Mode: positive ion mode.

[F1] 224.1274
58.065  0.11 [C3H8N+], 60.081  0.08 [C3H10N+], 79.054  0.05 [C6H7+], 93.070  0.16 [C7H9+], 121.065  0.20 [C8H9O+], 131.001  0.04, 135.023  0.03, 146.974  0.03, 149.012  0.17, 149.039  0.04,
152.940  0.04, 164.984  0.18, 165.055  0.45 [C9H9O3+ loss of C3H9N], 167.022  0.03, 182.951  0.58, 207.055  0.03, 224.128  1.00 [C12H18NO3+ precursor]
What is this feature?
Ion formula C12H18NO3+; adduct and structure open. This scan alone may not settle the call. tR 75 s.
Possible structures for C12H18NO3 [M]+ (probability): tyrosine betaine, C[N+](C)(C)C(Cc1ccc(O)cc1)C(=O)O 0.09; C[N+](C)(C)CC(OC(=O)O)c1ccccc1 (in silico) 0.04; other 0.87

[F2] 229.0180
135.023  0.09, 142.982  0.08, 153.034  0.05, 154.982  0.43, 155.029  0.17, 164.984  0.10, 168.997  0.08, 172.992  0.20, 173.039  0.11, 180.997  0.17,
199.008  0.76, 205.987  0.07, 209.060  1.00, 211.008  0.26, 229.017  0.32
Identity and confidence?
Mass differences fit H2O to 211.008, CH2O to 199.008. tR 75 s.

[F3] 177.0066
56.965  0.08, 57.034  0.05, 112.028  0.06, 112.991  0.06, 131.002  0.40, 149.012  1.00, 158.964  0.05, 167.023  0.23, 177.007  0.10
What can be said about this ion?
Reads as calcium adduct ion (CaC4H9O5+). tR 77 s.

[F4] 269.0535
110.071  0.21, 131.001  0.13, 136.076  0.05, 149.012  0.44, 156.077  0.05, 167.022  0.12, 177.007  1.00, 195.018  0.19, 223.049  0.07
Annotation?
Likely metal adduct ion. tR 73 s.

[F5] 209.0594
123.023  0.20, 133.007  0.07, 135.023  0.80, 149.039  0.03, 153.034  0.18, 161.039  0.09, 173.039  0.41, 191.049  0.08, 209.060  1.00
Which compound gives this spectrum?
Mass differences fit 2 H2O to 173.039. Ranked ion formulas (unconfirmed): C14H9O2+ (87% of fragment height). tR 73 s.

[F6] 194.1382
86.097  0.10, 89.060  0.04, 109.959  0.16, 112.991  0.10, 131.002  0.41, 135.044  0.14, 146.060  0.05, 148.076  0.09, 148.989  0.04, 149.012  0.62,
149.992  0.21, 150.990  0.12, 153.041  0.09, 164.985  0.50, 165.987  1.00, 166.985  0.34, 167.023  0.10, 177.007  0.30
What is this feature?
Tentative composition C8H20NO4+. Another ion of the same compound would help confirm this. Much of the strong signal is not assigned to this ion. tR 80 s.

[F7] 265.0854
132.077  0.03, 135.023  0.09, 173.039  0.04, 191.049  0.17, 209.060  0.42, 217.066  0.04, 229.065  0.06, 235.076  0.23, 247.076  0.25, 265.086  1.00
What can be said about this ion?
Reads as calcium adduct ion (CaC12H16N3Na+). This scan alone may not settle the call. tR 74 s.

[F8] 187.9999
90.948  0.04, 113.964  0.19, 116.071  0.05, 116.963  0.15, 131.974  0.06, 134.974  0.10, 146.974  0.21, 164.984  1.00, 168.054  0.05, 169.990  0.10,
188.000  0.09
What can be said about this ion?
Likely inorganic or metal-containing ion. tR 75 s.

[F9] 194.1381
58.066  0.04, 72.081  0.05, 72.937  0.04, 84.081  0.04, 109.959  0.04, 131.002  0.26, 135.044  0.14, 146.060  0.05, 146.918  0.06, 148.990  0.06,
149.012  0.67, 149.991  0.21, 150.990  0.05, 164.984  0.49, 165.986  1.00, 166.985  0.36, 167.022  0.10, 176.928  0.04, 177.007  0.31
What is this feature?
Tentative composition C8H20NO4+. Another ion of the same compound would help confirm this. Much of the strong signal is not assigned to this ion. tR 75 s.

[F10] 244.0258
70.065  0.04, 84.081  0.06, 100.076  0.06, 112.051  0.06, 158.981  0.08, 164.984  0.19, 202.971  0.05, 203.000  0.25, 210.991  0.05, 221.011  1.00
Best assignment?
Unassigned. tR 77 s.

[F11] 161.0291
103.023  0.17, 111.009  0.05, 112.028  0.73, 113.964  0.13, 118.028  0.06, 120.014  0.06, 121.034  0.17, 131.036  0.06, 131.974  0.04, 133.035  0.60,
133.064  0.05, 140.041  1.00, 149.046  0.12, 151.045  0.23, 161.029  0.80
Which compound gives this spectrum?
Reads as magnesium adduct ion (MgC5H8NO2Na+). tR 76 s.

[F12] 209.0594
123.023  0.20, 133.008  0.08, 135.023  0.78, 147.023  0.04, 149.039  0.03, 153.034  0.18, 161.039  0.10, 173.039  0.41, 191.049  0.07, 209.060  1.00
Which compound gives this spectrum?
Mass differences fit 2 H2O to 173.039. Ranked ion formulas (unconfirmed): C14H9O2+ (83% of fragment height). tR 79 s.

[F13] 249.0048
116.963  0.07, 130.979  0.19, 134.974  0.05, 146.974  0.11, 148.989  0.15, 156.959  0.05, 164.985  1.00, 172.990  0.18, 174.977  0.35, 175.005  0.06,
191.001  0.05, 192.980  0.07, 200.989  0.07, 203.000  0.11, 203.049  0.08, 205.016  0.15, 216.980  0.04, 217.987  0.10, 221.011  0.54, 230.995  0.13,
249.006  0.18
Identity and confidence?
Mass differences fit H2O to 230.995, CO to 221.011, CO2 to 205.016, CH2O2 to 203.000. tR 73 s.

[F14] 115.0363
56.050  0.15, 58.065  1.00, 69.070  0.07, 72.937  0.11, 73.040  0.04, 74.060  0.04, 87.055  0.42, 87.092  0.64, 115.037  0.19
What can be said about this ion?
No confident match or formula. tR 76 s.

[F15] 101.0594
55.018  0.06 [C3H3O+ loss of C2H6O], 55.055  1.00 [C4H7+ loss of CH2O2], 56.050  0.21, 57.034  0.45 [C3H5O+ loss of C2H4O], 58.065  0.13, 59.049  0.35 [C3H7O+ loss of C2H2O], 59.061  0.09, 60.045  0.06, 72.045  0.04, 72.081  0.04,
73.028  0.05 [C3H5O2+ loss of C2H4], 73.076  0.04, 82.065  0.05, 83.049  0.22 [C5H7O+ loss of H2O], 83.085  0.08, 85.028  0.05 [C4H5O2+ loss of CH4], 101.060  0.35 [C5H9O2+ precursor]
Annotation?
C5H9O2+; most likely C5H8O2 as [M+H]+. No structure assigned. tR 77 s.
Possible structures (probability): 3-Hydroxy-2-methyl-[S-(R,R)]-butanoic acid, CC(O)C(C)C(=O)O as [M+H-H2O]+ 0.07; 5-valerolactone, O=C1CCCCO1 as [M+H]+ 0.05; CCC(=O)C(C)=O as [M+H]+ 0.04; Coffee furanone, CC1OCCC1=O as [M+H]+ 0.03; other 0.81

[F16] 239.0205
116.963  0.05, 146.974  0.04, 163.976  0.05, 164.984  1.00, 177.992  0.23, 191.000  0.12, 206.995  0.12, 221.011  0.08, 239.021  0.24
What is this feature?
Reads as iron adduct ion (FeC6H15O6+). tR 71 s.

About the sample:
Organism or sample type: Canis lupus
MS platform: Q Exactive
Preparation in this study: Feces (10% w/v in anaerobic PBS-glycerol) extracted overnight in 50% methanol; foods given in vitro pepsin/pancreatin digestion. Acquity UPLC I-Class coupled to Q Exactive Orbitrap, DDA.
Extract: 50% methanol
Material: feces
Method: LC-MS/MS, Q Exactive, DDA
Project: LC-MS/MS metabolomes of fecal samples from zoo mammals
